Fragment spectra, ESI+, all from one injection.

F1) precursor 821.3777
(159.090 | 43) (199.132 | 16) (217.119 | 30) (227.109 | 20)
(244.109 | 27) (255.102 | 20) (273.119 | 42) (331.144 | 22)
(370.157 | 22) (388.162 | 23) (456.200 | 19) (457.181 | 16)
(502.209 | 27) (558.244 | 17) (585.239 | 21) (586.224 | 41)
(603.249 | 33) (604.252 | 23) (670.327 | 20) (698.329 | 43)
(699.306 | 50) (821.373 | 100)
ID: No confident formula. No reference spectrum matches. Observed at 3.1 min.

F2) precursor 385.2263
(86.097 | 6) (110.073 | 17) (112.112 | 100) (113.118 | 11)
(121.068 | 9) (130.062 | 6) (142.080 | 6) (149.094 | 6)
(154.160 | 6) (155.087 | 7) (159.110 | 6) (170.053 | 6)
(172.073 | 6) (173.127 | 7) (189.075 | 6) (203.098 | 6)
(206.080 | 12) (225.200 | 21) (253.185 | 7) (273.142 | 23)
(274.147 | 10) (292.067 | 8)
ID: Low-mass fragments fit 112.112 C7H14N+, 86.097 C5H12N+. Candidate ion formulas, none certain: C18H33N4O3S+ (61% of fragment height). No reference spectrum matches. Observed at 3.2 min.

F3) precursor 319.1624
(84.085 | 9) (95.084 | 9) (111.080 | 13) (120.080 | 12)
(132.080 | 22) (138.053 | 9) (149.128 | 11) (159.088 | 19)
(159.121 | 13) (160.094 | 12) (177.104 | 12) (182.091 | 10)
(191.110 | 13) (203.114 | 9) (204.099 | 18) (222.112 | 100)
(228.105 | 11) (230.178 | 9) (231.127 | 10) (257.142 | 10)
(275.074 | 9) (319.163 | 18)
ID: Tentative composition C15H24N2NaO4+. Estimated probability 0.54. Observed at 3.3 min.

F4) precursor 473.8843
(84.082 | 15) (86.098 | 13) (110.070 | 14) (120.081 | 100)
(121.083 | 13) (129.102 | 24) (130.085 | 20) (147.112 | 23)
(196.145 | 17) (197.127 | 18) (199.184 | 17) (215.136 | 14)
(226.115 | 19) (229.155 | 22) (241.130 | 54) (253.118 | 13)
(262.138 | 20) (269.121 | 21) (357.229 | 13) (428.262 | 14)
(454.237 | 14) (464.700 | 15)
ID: Low-mass fragments fit 129.102 C6H13N2O+. No confident formula. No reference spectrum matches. Observed at 3.2 min.

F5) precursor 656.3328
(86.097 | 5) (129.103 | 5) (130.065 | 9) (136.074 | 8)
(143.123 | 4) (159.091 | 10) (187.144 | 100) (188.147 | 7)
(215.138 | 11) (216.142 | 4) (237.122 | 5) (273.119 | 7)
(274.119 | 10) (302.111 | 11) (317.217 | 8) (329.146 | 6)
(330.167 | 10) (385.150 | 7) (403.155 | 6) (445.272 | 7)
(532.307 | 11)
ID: Low-mass fragments fit 159.091 C10H11N2+, 130.065 C9H8N+. No confident formula. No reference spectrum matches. Observed at 3.4 min.

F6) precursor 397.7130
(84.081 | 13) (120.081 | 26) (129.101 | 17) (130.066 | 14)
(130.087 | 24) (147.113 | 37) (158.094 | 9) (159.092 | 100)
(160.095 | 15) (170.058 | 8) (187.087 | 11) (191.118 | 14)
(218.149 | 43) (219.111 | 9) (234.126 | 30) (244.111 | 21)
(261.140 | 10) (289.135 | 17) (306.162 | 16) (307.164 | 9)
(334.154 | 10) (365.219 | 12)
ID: Low-mass fragments fit 159.092 C10H11N2+, 147.113 C6H15N2O2+, 120.081 C8H10N+, 84.081 C5H10N+. No confident formula. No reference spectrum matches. Observed at 3.2 min.

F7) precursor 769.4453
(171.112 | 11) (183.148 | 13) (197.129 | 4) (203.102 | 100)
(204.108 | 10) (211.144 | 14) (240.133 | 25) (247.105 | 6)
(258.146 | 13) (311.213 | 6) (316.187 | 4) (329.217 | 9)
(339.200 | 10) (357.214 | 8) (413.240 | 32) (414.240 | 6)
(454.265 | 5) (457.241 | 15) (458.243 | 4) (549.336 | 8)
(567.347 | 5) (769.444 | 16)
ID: Tentative composition C35H61N8O11+. Estimated probability 0.69. Observed at 3.2 min.

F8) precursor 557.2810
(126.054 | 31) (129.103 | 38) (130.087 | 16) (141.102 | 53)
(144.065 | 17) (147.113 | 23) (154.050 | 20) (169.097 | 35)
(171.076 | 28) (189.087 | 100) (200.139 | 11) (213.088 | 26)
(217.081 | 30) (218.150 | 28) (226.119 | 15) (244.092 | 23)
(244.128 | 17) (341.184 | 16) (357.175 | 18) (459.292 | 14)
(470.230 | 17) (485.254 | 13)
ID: Low-mass fragments fit 171.076 C7H11N2O3+, 169.097 C8H13N2O2+, 154.050 C7H8NO3+, 147.113 C6H15N2O2+, 141.102 C7H13N2O+. No confident formula. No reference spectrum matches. Observed at 3.0 min.

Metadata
Organism or sample type: Mus musculus
Instrument: impact
Study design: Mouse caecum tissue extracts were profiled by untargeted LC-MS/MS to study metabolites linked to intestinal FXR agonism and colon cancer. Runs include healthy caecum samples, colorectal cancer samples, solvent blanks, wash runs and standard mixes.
Material: caecum tissue
Extract: methanol-water (1:1)
Method: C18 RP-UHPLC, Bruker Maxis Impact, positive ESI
Health: healthy
Dataset: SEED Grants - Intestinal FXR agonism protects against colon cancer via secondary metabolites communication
Keywords: SEED Grants, Mouse, GNPS, Metabolomics
Repository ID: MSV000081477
